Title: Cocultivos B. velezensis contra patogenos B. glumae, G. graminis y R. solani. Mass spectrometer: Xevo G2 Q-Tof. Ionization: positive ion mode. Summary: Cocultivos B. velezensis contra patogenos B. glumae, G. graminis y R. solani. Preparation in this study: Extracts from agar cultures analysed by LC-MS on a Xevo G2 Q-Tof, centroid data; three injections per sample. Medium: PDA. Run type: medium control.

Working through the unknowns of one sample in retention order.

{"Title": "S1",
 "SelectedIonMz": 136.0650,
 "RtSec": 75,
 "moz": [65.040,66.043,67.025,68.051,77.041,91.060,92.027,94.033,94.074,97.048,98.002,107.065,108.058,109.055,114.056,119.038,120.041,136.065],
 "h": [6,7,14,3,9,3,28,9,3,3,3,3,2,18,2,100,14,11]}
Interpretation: Neutral losses: NH3 to 119.038, HCN to 109.055.

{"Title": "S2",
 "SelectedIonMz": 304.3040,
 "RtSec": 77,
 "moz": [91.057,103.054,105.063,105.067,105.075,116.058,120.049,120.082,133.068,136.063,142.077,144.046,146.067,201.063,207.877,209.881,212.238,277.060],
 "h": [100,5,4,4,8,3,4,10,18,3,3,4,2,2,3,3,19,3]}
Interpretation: Best ion formula, uncertain: C21H38N+. A better scan would help confirm this. Much of the strong signal is not assigned to this ion.

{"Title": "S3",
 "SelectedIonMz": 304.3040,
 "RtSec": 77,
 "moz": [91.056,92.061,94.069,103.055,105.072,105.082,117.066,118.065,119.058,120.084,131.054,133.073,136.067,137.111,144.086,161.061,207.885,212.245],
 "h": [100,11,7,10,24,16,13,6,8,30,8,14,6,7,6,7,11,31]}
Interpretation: Best ion formula, uncertain: C21H38N+. A better scan would help confirm this. Much of the strong signal is not assigned to this ion.

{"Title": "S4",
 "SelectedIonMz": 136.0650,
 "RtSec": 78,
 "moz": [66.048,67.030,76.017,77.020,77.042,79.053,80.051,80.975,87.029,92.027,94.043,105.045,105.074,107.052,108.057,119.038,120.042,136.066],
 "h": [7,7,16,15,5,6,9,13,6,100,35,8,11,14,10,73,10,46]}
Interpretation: Neutral losses: NH3 to 119.038. Small ions: 105.045 C6H5N2+.

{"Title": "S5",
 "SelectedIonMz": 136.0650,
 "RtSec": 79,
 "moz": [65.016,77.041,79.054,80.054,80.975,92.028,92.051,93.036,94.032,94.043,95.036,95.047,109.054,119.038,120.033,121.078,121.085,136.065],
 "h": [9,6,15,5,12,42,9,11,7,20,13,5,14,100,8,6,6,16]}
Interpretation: Ranked ion formulas (unconfirmed): C4H11ClN3+, score 0.10. Neutral losses: NH3 to 119.038, HCN to 109.054.

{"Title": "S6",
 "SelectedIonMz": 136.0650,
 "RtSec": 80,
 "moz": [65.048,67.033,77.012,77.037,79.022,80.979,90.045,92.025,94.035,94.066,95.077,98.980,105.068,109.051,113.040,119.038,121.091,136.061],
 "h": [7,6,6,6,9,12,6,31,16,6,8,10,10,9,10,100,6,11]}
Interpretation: Neutral losses: NH3 to 119.038. Small ions: 94.066 C6H8N+.

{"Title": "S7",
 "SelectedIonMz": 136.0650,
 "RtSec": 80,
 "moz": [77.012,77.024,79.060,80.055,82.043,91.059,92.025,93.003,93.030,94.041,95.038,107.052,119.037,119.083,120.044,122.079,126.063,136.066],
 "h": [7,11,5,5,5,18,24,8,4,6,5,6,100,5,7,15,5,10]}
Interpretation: Neutral losses: NH3 to 119.037.

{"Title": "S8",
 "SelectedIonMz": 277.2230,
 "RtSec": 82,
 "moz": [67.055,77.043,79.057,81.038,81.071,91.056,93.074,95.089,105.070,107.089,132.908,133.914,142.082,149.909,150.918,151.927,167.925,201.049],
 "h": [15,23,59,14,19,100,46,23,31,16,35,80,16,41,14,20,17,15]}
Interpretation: Small ions: 67.055 C5H7+.

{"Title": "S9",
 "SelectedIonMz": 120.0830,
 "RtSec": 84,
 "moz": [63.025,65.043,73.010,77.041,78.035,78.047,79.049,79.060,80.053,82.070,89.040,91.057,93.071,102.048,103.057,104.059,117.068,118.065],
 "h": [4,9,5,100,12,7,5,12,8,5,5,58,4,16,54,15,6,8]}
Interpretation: Neutral losses: NH3 to 103.057, C3H6 to 78.035. Small ions: 78.035 C5H4N+.

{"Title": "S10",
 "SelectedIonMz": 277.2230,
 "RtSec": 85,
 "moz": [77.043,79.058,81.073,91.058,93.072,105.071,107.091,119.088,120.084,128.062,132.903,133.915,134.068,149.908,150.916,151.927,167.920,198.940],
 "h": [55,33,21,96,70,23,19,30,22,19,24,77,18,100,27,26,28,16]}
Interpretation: No annotation.

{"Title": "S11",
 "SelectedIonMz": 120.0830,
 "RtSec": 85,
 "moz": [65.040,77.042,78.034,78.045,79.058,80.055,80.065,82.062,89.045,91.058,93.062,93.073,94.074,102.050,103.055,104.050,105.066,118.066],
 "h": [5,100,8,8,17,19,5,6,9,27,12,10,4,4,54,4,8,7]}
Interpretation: Neutral losses: NH3 to 103.055. Small ions: 118.066 C8H8N+, 103.055 C8H7+, 78.034 C5H4N+.

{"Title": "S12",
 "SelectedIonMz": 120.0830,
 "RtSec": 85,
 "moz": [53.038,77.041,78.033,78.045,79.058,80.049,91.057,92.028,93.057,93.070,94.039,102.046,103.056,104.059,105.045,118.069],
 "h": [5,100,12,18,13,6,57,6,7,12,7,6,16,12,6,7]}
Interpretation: Neutral losses: NH3 to 103.056. Small ions: 93.070 C7H9+.

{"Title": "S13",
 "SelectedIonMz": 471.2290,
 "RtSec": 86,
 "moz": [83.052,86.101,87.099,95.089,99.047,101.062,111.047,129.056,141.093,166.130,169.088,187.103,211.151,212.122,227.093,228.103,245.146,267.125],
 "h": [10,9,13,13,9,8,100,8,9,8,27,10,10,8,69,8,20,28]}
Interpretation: Small ions: 129.056 C6H9O3+.

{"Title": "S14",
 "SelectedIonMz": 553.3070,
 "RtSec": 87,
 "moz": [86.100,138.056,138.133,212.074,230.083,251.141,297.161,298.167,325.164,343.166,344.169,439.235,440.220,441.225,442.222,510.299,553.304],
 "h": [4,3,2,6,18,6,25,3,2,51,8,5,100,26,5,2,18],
 "label": ["","","","","C13H12NO3+","C13H19N2O3+","C18H21N2O2+","","","","","C24H31N4O4+","C24H30N3O5+","","","","C30H41N4O6+ (precursor)"]}
Interpretation: Best ion formula, uncertain: C30H41N4O6+. Estimated probability 0.51.

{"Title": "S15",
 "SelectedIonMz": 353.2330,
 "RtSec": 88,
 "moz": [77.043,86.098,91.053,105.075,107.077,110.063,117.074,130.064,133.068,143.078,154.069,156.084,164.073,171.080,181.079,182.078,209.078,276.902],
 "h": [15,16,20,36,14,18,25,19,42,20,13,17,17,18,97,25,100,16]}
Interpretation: Unknown.

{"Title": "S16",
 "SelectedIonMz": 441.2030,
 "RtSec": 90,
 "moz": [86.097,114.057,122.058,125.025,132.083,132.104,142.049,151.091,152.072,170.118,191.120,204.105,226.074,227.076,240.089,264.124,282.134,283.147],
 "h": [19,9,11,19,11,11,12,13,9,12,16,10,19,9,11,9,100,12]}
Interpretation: Small ions: 152.072 C8H10NO2+, 86.097 C5H12N+. Possible markers: 86.097 (leucine or isoleucine immonium).

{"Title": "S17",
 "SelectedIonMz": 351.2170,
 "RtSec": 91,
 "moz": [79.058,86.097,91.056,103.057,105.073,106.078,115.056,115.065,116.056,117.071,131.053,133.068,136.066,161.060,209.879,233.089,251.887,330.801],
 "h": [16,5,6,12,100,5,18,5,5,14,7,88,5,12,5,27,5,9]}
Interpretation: Small ions: 117.071 C9H9+, 86.097 C5H12N+.

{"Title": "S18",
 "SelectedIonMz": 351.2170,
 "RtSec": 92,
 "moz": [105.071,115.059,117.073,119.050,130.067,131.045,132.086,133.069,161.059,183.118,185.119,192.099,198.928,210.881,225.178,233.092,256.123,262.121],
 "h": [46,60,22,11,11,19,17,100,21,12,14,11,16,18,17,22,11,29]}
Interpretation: Small ions: 105.071 C8H9+.

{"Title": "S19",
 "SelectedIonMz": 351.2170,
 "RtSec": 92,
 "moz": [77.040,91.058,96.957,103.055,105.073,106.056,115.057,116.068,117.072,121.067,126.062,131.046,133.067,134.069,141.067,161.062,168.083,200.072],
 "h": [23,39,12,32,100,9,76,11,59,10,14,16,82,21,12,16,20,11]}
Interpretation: Small ions: 103.055 C8H7+, 77.040 C6H5+.

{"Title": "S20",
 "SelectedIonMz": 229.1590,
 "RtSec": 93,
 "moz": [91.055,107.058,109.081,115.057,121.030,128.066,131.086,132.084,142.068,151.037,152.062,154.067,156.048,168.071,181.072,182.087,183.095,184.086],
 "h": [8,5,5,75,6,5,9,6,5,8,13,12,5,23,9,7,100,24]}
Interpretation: Small ions: 131.086 C10H11+, 91.055 C7H7+.

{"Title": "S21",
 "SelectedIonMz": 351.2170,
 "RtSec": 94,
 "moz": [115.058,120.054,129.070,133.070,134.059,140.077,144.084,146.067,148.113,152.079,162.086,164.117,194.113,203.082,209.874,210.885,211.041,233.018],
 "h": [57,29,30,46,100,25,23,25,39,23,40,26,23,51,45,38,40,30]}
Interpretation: Small ions: 148.113 C10H14N+, 129.070 C10H9+.

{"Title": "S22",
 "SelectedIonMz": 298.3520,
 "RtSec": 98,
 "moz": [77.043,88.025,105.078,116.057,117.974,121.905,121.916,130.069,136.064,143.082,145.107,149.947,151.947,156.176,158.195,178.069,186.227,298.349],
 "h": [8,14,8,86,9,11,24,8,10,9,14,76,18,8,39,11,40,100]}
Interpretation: No annotation.

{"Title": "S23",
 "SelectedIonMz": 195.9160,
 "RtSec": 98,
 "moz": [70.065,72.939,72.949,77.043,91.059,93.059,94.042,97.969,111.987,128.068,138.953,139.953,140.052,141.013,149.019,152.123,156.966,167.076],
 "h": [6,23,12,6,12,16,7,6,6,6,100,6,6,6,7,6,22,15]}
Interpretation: No confident match or formula.

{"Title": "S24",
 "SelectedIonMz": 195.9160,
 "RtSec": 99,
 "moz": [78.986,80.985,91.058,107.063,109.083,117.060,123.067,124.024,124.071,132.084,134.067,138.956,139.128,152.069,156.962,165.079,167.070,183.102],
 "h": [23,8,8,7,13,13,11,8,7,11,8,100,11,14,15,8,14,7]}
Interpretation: Not annotated.

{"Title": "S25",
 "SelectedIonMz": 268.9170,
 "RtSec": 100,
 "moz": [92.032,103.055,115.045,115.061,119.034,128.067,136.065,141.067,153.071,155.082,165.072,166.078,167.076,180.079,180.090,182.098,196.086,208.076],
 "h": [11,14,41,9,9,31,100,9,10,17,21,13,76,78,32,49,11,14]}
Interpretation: No confident match or formula.
